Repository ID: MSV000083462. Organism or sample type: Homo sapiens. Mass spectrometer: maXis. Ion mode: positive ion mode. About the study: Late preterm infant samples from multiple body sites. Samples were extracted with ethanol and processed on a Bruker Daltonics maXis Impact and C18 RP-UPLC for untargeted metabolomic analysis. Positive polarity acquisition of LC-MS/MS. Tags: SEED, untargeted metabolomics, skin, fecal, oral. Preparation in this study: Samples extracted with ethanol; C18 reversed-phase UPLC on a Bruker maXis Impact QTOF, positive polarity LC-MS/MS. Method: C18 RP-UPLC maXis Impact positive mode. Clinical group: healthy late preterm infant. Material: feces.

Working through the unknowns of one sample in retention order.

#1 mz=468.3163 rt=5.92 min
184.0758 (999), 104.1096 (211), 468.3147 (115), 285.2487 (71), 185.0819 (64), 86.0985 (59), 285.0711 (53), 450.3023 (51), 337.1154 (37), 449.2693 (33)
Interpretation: Formula candidates: C22H46NO9+, score 0.49; C26H46NO4S+, score 0.30; C29H42NO4+, score 0.20.

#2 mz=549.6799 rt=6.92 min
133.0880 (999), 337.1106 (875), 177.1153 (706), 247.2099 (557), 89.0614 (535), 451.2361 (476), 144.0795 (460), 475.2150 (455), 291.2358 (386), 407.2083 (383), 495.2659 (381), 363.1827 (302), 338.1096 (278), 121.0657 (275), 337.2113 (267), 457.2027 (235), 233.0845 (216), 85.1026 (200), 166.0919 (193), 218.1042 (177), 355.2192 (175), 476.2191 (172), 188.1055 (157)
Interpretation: By mass alone: 89.0614 C4H9O2+, 85.1026 C6H13+.

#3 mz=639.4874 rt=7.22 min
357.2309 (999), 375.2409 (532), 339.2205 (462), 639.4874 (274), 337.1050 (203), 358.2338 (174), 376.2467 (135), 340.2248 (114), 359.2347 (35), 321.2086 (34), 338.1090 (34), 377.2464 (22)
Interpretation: Formula candidates: C37H67O8+, score 0.21.

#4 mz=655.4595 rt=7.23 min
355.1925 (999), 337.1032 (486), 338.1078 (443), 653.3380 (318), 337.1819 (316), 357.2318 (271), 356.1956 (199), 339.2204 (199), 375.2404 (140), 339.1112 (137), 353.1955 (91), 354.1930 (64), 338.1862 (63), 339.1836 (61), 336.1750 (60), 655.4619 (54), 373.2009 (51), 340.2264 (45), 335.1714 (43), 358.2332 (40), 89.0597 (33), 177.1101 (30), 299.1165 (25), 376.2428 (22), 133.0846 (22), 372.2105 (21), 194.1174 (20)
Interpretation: Formula candidates: C41H59N4O3+, score 0.08.

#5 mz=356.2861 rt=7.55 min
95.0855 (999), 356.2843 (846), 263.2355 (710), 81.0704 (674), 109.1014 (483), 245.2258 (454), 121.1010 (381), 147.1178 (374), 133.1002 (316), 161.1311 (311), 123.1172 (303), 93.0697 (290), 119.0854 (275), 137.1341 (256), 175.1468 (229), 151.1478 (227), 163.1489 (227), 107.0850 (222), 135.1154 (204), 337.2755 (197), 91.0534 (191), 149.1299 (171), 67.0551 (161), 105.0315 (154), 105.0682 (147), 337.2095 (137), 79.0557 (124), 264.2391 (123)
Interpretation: By mass alone: 137.1341 C10H17+, 79.0557 C6H7+, 67.0551 C5H7+.

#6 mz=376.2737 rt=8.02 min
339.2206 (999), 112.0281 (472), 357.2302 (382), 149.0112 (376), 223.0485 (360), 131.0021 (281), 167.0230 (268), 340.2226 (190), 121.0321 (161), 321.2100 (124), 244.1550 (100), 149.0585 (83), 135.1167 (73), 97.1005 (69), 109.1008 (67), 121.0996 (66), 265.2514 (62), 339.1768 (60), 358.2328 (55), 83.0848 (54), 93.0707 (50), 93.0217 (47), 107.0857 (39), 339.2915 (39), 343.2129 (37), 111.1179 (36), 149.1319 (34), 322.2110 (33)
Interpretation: By mass alone: 97.1005 C7H13+, 83.0848 C6H11+.

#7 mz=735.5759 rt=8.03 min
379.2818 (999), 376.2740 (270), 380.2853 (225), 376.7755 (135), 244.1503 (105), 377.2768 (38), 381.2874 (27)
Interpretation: Ion formula probably C42H80NaO8+. This scan alone may not settle the call.

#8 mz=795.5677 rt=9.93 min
184.0725 (999, C5H15NO4P+), 117.0914 (289, C6H13O2+), 467.3073 (285), 175.1326 (219, C9H19O3+), 409.2675 (210), 186.1232 (205), 438.2874 (187), 108.0871 (163), 389.2506 (159), 233.1750 (158, C12H25O4+), 447.2890 (154), 525.3500 (148), 554.3771 (144, C27H57NO8P+), 505.3387 (139, C25H50N2O6P+), 621.4167 (136), 115.0753 (135, C6H11O2+), 496.3265 (128), 737.5081 (117, C42H74O8P+ (loss of C2H6N2)), 195.0024 (117), 612.4213 (117), 554.8784 (115), 380.2466 (114), 157.1211 (112, C9H17O2+), 583.8975 (94), 99.0819 (91, C6H11O+), 438.7879 (89), 563.3754 (87), 429.2846 (86)
Interpretation: Ion formula probably C44H80N2O8P+.

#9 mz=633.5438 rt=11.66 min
633.5435 (999, precursor), 323.2551 (363, C20H35O3+), 324.2588 (77), 631.5366 (32), 117.9644 (29), 337.2729 (24, C21H37O3+), 319.1929 (22, C19H27O4+)
Interpretation: Ion formula probably C40H73O5+. This scan alone may not settle the call.

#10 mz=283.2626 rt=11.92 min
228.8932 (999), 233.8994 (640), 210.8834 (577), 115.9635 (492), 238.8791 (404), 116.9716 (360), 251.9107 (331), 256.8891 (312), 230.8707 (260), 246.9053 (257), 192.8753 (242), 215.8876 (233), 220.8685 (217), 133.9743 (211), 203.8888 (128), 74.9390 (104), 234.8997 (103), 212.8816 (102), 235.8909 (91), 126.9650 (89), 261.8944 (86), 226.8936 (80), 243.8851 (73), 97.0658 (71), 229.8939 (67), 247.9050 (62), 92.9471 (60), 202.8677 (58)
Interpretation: Reads as inorganic or metal-containing ion.
